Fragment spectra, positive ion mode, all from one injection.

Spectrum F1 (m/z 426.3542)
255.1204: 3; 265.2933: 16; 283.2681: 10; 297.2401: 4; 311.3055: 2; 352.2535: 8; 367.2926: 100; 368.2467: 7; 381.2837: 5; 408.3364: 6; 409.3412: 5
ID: The ion is C25H48NO4+. This scan alone may not settle the call. Some main peaks are unassigned, so the spectrum may be mixed. RT = 22.8 min

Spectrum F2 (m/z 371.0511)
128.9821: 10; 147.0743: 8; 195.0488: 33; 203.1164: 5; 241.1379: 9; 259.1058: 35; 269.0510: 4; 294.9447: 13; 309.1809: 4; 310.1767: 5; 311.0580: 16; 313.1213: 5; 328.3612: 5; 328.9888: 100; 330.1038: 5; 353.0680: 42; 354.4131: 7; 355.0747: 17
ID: Reads as metal adduct ion. This scan alone may not settle the call. Confidence 0.76. RT = 22.9 min

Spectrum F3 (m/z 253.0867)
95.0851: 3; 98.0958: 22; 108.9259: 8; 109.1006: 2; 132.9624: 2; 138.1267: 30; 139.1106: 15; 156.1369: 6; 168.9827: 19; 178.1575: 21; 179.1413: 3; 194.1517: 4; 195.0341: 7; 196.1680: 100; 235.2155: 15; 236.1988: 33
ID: Small ions: 139.1106 C9H15O+. RT = 22.9 min

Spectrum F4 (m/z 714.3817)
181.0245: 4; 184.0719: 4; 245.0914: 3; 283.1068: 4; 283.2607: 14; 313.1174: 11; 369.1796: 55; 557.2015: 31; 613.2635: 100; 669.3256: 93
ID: Mass differences fit C2H7N to 669.3256. Candidate ion formulas, none certain: C30H61NNaO16+, score 0.21. RT = 23.0 min

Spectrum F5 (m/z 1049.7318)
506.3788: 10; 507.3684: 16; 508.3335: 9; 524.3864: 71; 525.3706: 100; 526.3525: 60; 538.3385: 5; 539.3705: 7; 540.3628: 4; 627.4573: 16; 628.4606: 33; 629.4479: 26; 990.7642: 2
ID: Ion formula probably C52H109N2O14P2+. The selected precursor is its M+2 isotope peak. RT = 23.3 min

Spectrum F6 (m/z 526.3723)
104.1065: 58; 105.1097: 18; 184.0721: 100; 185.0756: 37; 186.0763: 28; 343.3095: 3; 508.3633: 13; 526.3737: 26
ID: Mass differences fit H2O to 508.3633. Small ions: 104.1065 C5H14NO+. RT = 23.4 min

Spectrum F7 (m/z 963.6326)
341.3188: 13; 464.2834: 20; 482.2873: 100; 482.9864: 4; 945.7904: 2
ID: Ion formula probably C46H97N2O14P2+. This scan alone may not settle the call. Confidence 0.90. RT = 23.7 min.
Fragment ions: 482.2873: C29H40NO5+ | 464.2834: C22H42NO9+ | 341.3188: C25H41+

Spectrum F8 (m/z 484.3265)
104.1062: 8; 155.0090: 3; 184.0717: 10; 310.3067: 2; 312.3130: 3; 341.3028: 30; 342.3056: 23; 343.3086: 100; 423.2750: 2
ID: Mass differences fit C2H8NO4P to 343.3086. Small ions: 104.1062 C5H14NO+. RT = 23.8 min

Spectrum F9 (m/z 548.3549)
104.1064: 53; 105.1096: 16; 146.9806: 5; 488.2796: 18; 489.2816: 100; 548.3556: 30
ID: Mass differences fit C3H9N to 489.2816. Small ions: 104.1064 C5H14NO+. RT = 23.8 min

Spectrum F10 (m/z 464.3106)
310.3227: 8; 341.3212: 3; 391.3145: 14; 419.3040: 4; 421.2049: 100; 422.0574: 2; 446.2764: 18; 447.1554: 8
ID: The ion is C23H47NO6P+. This scan alone may not settle the call. Some main peaks are unassigned, so the spectrum may be mixed. RT = 23.8 min

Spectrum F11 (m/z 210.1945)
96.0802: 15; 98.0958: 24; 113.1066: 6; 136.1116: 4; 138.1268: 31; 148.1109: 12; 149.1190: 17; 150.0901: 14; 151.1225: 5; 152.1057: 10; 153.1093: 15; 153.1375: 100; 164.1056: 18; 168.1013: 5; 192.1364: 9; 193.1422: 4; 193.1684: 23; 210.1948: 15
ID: C12H24N3+; most likely C12H23N3 as [M+H]+. No structure assigned. Confidence 0.83. RT = 23.9 min.
Fragment ions: 210.1948: C12H24N3+ (precursor) | 193.1684: C12H21N2+ loss of NH3 | 153.1375: C9H17N2+ loss of C3H7N | 149.1190: C10H15N+• | 138.1268: C9H16N+ loss of C3H8N2 | 136.1116: C9H14N+ loss of C3H10N2 | 113.1066: C6H13N2+ loss of C6H11N | 98.0958: C6H12N+ | 96.0802: C6H10N+

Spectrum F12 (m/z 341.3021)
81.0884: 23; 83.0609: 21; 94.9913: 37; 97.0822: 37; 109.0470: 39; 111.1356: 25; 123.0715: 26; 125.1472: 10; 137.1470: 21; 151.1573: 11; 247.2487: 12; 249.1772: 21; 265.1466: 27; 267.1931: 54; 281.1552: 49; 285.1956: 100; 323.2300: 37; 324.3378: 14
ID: The ion is C21H41O3+. This scan alone may not settle the call. Some main peaks are unassigned, so the spectrum may be mixed. RT = 24.0 min

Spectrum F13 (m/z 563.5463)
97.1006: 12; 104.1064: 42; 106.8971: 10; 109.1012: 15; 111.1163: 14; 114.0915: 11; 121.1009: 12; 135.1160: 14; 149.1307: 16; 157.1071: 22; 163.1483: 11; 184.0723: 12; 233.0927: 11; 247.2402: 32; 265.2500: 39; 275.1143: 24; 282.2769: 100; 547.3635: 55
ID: Ion formula probably C36H71N2O2+. Confidence 0.52. RT = 24.1 min.
Fragment ions: 282.2769: C18H36NO+ | 265.2500: C18H33O+ | 247.2402: C18H31+ | 149.1307: C11H17+ | 135.1160: C10H15+ | 121.1009: C9H13+ | 114.0915: C6H12NO+ | 111.1163: C8H15+ | 109.1012: C8H13+ | 104.1064: C5H14NO+ | 97.1006: C7H13+

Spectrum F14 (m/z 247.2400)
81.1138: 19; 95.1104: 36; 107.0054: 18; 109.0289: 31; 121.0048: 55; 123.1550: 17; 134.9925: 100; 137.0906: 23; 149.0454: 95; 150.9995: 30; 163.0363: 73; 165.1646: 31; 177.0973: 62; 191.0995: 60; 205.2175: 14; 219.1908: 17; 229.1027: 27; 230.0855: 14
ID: The ion is C18H31+. This scan alone may not settle the call. Some main peaks are unassigned, so the spectrum may be mixed. RT = 24.1 min

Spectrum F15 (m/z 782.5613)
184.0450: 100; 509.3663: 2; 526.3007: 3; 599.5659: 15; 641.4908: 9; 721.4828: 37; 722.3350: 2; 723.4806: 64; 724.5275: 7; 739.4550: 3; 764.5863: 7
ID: Ion formula probably C44H81NO8P+. This scan alone may not settle the call. RT = 24.2 min

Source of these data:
Species: Mus musculus
Study design: Lipidomics of mouse lungs during normal postnatal development, comparing post-natal day 7, day 14 and adult animals. Lipid fractions from a modified Folch extraction were analysed by LC-MS/MS.
Strain: C57BL/6J
Method: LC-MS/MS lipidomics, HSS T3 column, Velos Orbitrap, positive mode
Material: lung
Data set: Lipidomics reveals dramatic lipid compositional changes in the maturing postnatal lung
